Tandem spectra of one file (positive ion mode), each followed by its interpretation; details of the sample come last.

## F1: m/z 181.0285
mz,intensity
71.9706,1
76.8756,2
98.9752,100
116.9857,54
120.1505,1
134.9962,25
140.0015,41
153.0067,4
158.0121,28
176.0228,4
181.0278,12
Reads as calcium adduct ion (CaC6H9N2O2+). Estimated probability 0.89. Retention time: 6.2 min.

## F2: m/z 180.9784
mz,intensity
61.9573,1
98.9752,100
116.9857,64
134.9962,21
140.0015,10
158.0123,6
Likely inorganic or metal-containing ion. Estimated probability 0.80. Retention time: 6.3 min.

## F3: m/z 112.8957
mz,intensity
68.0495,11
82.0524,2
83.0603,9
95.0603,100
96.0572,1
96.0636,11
Unassigned. Retention time: 6.3 min.

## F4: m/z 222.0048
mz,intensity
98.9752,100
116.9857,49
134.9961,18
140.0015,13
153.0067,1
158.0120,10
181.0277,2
Reads as calcium adduct ion (CaC6H9NO4Na+). Estimated probability 0.94. Retention time: 6.3 min.

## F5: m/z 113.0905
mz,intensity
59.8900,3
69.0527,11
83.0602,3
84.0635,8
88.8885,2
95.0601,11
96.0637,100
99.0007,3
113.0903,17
The ion is C5H10N3+. The selected precursor is its M+1 isotope peak. Retention time: 6.4 min.

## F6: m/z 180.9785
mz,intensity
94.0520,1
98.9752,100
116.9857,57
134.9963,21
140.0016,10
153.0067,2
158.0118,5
Likely inorganic or metal-containing ion. Estimated probability 0.80. Retention time: 6.4 min.

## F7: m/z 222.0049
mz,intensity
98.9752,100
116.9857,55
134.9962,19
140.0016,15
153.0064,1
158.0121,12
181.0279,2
Reads as calcium adduct ion (CaC6H9NO4Na+). Estimated probability 0.94. Retention time: 6.4 min.

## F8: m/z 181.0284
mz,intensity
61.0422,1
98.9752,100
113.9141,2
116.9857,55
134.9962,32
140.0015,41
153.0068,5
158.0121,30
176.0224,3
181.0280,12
Reads as calcium adduct ion (CaC6H9N2O2+). Estimated probability 0.89. Retention time: 6.4 min.

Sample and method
MS platform: Thermo Fusion
Method: positive ion mode
Run type: standard
Material: metabolite standards
Study: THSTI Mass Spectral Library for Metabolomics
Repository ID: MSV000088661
